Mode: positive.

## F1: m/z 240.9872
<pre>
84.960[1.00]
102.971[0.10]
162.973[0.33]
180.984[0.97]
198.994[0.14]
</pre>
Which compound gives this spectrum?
Reads as inorganic or metal-containing ion. This scan alone may not settle the call. Confidence 0.78. RT = 2.4 min

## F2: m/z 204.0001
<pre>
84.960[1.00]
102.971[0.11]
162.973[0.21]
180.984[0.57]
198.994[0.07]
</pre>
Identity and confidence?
Reads as inorganic or metal-containing ion. Confidence 0.80. RT = 2.3 min

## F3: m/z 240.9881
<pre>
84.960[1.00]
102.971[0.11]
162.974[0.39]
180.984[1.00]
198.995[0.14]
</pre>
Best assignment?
Reads as inorganic or metal-containing ion. Confidence 0.80. RT = 2.2 min

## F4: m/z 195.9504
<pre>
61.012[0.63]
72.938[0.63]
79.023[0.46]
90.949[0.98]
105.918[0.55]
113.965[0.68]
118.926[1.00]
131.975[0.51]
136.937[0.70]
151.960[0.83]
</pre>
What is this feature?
Reads as inorganic or metal-containing ion. Confidence 0.80. RT = 2.3 min

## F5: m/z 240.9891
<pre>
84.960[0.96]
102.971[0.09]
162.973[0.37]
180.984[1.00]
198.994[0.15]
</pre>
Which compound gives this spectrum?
Reads as inorganic or metal-containing ion. Confidence 0.80. RT = 2.3 min

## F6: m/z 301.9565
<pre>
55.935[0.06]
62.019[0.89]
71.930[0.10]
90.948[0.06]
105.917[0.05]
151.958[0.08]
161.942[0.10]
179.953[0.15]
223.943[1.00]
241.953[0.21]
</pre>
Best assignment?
Reads as inorganic or metal-containing ion. Confidence 0.80. RT = 2.2 min

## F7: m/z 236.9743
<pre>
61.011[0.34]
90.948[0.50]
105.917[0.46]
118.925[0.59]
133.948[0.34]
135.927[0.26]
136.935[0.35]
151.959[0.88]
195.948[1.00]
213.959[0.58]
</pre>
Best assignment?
Reads as inorganic or metal-containing ion. Confidence 0.80. RT = 2.2 min

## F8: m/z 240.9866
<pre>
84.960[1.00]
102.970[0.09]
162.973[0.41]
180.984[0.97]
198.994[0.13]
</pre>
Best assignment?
Reads as inorganic or metal-containing ion. Confidence 0.80. RT = 2.2 min

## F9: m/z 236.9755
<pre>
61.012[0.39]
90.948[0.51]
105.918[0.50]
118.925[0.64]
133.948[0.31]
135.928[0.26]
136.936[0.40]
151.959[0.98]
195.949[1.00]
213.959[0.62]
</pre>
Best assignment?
Reads as inorganic or metal-containing ion. Confidence 0.80. RT = 2.2 min

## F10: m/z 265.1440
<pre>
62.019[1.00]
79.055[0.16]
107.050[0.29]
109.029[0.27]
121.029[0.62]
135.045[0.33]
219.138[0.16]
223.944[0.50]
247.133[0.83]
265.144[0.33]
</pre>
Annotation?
Likely formula C15H20O4 ([M+H]+, ion C15H21O4+). Confidence 0.82. RT = 2.2 min.
Peaks: 265.144: C15H21O4+ (precursor); 247.133: C15H19O3+ (loss of H2O); 219.138: C14H19O2+ (loss of CH2O2); 135.045: C8H7O2+; 121.029: C7H5O2+; 109.029: C6H5O2+; 107.050: C7H7O+; 79.055: C6H7+

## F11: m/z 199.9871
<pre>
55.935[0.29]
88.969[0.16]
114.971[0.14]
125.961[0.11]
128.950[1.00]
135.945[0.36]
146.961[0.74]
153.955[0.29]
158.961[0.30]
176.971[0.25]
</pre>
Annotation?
Reads as inorganic or metal-containing ion. Confidence 0.80. RT = 2.2 min

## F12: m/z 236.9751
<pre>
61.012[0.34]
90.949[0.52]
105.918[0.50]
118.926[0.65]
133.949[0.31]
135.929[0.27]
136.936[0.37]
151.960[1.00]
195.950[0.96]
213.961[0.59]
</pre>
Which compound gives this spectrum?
Reads as inorganic or metal-containing ion. Confidence 0.80. RT = 2.3 min

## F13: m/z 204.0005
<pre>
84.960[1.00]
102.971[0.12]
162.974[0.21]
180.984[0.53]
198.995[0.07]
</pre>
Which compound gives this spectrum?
Reads as inorganic or metal-containing ion. Confidence 0.80. RT = 2.2 min

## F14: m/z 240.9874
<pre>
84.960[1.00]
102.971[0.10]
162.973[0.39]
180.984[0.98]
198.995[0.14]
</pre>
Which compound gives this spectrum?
Reads as inorganic or metal-containing ion. Confidence 0.80. RT = 2.3 min

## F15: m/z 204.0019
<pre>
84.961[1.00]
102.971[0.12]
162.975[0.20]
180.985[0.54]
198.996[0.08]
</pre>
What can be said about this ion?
Reads as inorganic or metal-containing ion. Confidence 0.80. RT = 2.3 min

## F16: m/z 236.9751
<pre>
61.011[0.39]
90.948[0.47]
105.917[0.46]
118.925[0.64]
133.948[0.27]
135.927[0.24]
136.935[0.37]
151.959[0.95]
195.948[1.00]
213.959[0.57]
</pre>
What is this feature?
Reads as inorganic or metal-containing ion. Confidence 0.80. RT = 2.3 min

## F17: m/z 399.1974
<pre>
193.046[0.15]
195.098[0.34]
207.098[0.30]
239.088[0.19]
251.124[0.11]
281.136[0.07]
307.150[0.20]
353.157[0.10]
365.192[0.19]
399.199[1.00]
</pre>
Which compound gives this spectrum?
Formula candidates: C15H31N2O10+ 0.26. Losses from the precursor: C2H6O to 353.157. RT = 2.2 min

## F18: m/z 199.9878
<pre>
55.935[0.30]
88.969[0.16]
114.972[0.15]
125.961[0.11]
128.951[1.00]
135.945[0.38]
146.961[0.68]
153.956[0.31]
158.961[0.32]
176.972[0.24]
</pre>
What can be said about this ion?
Reads as inorganic or metal-containing ion. Confidence 0.80. RT = 2.3 min

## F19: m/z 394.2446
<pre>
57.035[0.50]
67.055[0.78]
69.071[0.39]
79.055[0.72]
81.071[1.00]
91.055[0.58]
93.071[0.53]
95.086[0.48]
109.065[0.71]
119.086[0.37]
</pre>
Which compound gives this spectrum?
Ion formula probably C18H36NO8+. This spectrum alone may not be enough to confirm it. Confidence 0.64. RT = 2.2 min.
Peaks: 119.086: C9H11+; 109.065: C7H9O+; 95.086: C7H11+; 93.071: C7H9+; 91.055: C7H7+; 81.071: C6H9+; 79.055: C6H7+; 69.071: C5H9+; 67.055: C5H7+; 57.035: C3H5O+

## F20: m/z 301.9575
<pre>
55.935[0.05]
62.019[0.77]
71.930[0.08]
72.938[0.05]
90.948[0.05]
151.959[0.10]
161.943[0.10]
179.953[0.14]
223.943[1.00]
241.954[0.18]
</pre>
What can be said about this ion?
Reads as inorganic or metal-containing ion. Confidence 0.80. RT = 2.3 min

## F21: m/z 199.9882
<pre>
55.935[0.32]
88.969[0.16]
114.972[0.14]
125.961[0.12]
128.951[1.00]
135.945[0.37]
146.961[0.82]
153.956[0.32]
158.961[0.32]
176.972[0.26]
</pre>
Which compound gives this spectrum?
Reads as inorganic or metal-containing ion. Confidence 0.80. RT = 2.2 min

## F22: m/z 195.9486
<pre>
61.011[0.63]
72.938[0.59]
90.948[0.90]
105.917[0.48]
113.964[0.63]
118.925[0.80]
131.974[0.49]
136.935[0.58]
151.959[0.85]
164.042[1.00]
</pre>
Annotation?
Reads as inorganic or metal-containing ion. Confidence 0.80. RT = 2.4 min

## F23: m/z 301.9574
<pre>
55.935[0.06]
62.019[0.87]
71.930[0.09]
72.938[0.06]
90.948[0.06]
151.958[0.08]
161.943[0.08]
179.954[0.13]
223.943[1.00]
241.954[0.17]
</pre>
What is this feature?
Reads as inorganic or metal-containing ion. Confidence 0.80. RT = 2.3 min

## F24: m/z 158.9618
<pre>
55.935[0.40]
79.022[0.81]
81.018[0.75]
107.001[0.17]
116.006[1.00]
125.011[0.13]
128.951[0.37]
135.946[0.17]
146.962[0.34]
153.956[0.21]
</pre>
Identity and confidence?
Reads as inorganic or metal-containing ion. Confidence 0.80. RT = 2.2 min

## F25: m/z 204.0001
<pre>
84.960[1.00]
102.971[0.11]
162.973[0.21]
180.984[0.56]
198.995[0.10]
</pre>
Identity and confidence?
Reads as inorganic or metal-containing ion. Confidence 0.80. RT = 2.3 min

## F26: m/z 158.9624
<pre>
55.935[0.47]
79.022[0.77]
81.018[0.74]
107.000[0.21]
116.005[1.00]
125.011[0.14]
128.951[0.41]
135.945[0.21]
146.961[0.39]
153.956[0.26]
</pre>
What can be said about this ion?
Reads as inorganic or metal-containing ion. Confidence 0.80. RT = 2.3 min

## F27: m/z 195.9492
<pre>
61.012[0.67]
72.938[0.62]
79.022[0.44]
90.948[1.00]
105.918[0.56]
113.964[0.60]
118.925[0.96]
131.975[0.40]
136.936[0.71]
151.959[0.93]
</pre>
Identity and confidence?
Reads as inorganic or metal-containing ion. Confidence 0.80. RT = 2.2 min

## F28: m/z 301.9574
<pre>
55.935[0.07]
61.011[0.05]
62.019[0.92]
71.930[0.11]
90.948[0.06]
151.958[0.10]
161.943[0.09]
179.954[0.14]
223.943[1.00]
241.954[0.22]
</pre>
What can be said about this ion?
Reads as inorganic or metal-containing ion. Confidence 0.80. RT = 2.2 min

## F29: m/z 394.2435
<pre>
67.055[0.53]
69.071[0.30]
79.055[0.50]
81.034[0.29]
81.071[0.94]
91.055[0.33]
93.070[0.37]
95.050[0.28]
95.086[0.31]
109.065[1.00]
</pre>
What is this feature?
Ion formula probably C18H36NO8+. This spectrum alone may not be enough to confirm it. Confidence 0.53. RT = 2.2 min.
Peaks: 109.065: C7H9O+; 95.086: C7H11+; 95.050: C6H7O+; 93.070: C7H9+; 91.055: C7H7+; 81.071: C6H9+; 81.034: C5H5O+; 79.055: C6H7+; 69.071: C5H9+; 67.055: C5H7+

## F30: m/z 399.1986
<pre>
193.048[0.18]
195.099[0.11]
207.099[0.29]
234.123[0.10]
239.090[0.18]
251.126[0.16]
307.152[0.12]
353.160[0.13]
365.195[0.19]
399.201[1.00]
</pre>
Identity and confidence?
Losses from the precursor: C2H6O to 353.160. RT = 2.2 min

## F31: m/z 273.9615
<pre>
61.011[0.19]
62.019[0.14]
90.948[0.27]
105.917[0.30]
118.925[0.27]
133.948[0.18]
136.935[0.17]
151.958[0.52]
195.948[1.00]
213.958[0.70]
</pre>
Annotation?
Reads as inorganic or metal-containing ion. Confidence 0.80. RT = 2.2 min

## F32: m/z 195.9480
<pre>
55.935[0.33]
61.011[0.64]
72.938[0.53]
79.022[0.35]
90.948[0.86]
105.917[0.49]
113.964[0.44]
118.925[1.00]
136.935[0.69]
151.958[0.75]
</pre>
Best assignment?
Reads as inorganic or metal-containing ion. Confidence 0.80. RT = 2.2 min

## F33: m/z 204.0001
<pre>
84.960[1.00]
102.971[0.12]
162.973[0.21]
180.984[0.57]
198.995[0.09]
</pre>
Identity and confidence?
Reads as inorganic or metal-containing ion. Confidence 0.80. RT = 2.2 min

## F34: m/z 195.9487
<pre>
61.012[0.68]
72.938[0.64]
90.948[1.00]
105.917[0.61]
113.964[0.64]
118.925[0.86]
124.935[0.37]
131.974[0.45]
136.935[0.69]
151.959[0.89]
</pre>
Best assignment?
Reads as inorganic or metal-containing ion. Confidence 0.80. RT = 2.3 min

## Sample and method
Organism or sample type: Ficus exasperata
Instrument: Q Exactive
Preparation in this study: Leaves extracted with 100% ethyl acetate, C18 solid phase extraction, reverse phase C18 LC-MS on Q Exactive, positive electrospray ionization.
Method: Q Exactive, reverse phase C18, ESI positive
Material: leaves
Extract: ethyl acetate (100%)
Project: sdiv ecometabolomics toydataset
